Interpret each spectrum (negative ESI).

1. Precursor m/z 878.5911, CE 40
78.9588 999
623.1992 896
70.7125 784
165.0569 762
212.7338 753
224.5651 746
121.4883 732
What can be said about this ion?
Tentative composition C49H85NO10P-. Some main peaks are unassigned, so the spectrum may be mixed. Eluted at 848 s.

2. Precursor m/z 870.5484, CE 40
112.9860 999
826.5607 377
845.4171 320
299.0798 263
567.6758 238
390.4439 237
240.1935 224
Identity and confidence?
Tentative composition C46H81NO12P-. Another ion of the same compound would help confirm this. Some main peaks are unassigned, so the spectrum may be mixed. Eluted at 851 s.

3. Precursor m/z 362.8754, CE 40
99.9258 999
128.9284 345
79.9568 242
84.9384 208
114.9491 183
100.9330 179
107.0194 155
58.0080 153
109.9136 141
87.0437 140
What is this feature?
Likely inorganic or metal-containing ion. Estimated probability 0.80. Eluted at 840 s.

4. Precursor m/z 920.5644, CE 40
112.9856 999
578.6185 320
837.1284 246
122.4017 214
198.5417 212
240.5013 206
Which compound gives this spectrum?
Tentative composition C48H84NNaO12P-. Another ion of the same compound would help confirm this. Eluted at 840 s.

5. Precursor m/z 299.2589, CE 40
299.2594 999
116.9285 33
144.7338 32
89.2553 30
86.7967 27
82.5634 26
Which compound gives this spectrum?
The ion is C18H35O3-. This scan alone may not settle the call. Eluted at 856 s.

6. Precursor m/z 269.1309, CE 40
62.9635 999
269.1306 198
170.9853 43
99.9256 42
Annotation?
Tentative composition C14H22O3P-. Likely class: Benzene and substituted derivatives. Estimated probability 0.66. Eluted at 842 s.

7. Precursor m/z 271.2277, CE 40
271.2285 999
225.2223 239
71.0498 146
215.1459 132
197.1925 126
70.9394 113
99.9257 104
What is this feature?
The ion is C16H31O3-. Eluted at 852 s.

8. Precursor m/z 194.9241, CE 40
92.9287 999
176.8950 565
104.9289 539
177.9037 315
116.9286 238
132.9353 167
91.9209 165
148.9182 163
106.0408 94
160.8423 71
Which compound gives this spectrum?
Likely inorganic or metal-containing ion. Estimated probability 0.80. Eluted at 862 s.

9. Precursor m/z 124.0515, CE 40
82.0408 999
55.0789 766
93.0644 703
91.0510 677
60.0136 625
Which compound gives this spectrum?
Ion C5H6N3O-, likely [M-H]- of C5H7N3O; structure open. Eluted at 849 s.

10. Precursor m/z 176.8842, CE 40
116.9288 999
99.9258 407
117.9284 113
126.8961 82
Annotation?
Likely inorganic or metal-containing ion. Estimated probability 0.80. Eluted at 857 s.

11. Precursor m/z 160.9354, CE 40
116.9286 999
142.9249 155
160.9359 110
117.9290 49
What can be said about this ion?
Likely inorganic or metal-containing ion. Estimated probability 0.80. Eluted at 840 s.

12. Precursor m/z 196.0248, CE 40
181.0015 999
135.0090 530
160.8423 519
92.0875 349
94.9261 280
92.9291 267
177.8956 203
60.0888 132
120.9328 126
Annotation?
Ion C8H6NO5-, likely [M-H]- of C8H7NO5; structure open. Eluted at 876 s.

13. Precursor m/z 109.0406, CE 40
67.0294 999 C3H3N2-
109.0408 470 C5H5N2O- (precursor)
66.0094 112
64.9451 97
58.0292 88
61.9262 72
Best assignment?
Ion C5H5N2O-, likely [M-H]- of C5H6N2O; structure open. Estimated probability 0.78. Eluted at 849 s.

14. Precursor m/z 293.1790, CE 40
96.9600 999 HO4S-
293.1797 495 C14H29O4S- (precursor)
Identity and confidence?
Tentatively Myristyl sulfate, CCCCCCCCCCCCCCOS(=O)(=O)O or a related isomer (C14H30O4S, [M-H]-). Likely class: Organic sulfuric acids and derivatives. Estimated probability 0.57. Eluted at 858 s.
Chance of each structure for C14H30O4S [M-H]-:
  Myristyl sulfate, CCCCCCCCCCCCCCOS(=O)(=O)O 57%
  sodium-tetradecyl-sulfate, CCCCC(CC)CCC(CC(C)C)OS(=O)(=O)O 23%
  none of these 20%

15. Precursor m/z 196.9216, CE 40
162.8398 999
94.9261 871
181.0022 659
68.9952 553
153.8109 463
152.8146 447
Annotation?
Likely inorganic or metal-containing ion. Estimated probability 0.65. Eluted at 856 s.

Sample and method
Species: Canis lupus familiaris
Instrument: Thermo Q Exactive Orbitrap
Material: serum
Sample: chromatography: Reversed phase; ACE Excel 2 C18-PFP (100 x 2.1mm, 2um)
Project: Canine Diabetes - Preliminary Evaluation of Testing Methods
